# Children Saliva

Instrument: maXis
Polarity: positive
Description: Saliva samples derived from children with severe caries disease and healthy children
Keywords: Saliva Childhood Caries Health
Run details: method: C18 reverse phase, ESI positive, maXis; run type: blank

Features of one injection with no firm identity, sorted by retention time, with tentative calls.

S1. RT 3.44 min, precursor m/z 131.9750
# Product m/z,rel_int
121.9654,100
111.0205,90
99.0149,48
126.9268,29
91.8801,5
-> Reads as inorganic or metal-containing ion. A better scan would help confirm this.

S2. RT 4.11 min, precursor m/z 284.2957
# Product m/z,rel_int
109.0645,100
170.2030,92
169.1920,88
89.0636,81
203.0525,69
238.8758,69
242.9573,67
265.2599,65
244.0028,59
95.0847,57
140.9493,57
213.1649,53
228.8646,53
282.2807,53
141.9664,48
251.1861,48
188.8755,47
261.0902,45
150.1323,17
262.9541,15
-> Composition C18H38NO+; not identified further.

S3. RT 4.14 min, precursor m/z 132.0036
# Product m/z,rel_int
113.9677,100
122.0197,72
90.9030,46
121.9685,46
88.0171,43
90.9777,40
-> Reads as inorganic or metal-containing ion.

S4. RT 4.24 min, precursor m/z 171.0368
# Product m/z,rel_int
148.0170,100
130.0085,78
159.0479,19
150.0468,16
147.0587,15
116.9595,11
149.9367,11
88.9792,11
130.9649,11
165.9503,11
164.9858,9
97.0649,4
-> Likely calcium adduct ion: CaC9H9N+.

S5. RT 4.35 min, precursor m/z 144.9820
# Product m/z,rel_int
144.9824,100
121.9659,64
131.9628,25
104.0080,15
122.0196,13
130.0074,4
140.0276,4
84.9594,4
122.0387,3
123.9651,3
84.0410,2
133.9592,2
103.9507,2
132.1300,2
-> Likely iron adduct ion: FeC3H7NO2+. A better scan would help confirm this.

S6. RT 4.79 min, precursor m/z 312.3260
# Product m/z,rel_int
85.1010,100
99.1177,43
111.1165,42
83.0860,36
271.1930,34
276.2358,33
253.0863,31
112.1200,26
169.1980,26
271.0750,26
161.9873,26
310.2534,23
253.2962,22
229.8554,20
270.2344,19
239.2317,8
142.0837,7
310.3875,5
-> Best ion formula, uncertain: C20H42NO+.

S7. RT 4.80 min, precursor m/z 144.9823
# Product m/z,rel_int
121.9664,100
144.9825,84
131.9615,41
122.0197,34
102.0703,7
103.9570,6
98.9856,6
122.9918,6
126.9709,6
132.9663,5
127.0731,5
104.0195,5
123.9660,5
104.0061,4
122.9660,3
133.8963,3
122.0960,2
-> Likely iron adduct ion: FeC3H7NO2+. A better scan would help confirm this.

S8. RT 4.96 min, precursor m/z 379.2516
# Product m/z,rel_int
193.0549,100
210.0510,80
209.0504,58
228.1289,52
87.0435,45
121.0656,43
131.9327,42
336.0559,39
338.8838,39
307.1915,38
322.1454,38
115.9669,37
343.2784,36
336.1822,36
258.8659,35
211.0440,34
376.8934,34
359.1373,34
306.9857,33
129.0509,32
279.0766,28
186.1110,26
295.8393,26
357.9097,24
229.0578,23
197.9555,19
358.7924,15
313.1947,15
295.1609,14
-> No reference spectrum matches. Formula: undetermined.

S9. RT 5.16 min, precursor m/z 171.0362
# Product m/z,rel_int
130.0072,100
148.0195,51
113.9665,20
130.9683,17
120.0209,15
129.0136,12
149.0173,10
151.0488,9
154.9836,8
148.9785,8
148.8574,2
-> Likely calcium adduct ion: CaC9H9N+.

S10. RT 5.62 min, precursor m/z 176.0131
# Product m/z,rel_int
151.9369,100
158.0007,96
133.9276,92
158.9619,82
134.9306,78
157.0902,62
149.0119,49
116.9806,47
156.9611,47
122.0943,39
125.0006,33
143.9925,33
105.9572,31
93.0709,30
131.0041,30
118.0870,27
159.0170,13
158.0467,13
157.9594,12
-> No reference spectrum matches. Formula: undetermined.

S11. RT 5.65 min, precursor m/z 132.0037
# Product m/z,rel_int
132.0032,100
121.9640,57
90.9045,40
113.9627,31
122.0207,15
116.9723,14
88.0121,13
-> Reads as inorganic or metal-containing ion.

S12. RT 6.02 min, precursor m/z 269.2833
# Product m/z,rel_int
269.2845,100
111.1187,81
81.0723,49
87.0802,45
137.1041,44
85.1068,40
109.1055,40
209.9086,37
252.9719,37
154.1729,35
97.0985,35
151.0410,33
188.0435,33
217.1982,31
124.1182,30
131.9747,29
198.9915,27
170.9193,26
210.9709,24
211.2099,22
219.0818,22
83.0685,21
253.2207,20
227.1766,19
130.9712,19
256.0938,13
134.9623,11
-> Best ion formula, uncertain: C18H37O+. Much of the strong signal is not assigned to this ion.

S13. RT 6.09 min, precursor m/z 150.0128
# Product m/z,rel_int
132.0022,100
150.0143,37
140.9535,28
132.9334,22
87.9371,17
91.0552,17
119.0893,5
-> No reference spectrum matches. Formula: undetermined. Precursor loses H2O to 132.0022.

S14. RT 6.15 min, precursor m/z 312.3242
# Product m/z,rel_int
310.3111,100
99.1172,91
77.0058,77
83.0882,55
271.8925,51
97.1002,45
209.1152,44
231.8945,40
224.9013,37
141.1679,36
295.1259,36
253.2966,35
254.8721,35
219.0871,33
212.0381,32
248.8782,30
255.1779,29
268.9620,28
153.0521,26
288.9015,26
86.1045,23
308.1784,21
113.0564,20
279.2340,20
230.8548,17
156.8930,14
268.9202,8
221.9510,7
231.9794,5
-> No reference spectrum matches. Formula: undetermined.

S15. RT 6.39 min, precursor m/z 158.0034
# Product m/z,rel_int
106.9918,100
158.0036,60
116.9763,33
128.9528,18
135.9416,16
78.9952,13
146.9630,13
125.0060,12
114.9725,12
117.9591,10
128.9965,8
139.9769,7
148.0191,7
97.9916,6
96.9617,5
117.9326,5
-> Reads as inorganic or metal-containing ion. A better scan would help confirm this.

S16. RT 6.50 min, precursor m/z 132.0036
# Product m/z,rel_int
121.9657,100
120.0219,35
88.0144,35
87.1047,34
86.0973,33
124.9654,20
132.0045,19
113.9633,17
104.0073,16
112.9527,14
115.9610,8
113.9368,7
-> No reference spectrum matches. Formula: undetermined. Precursor loses CO2 to 88.0144.
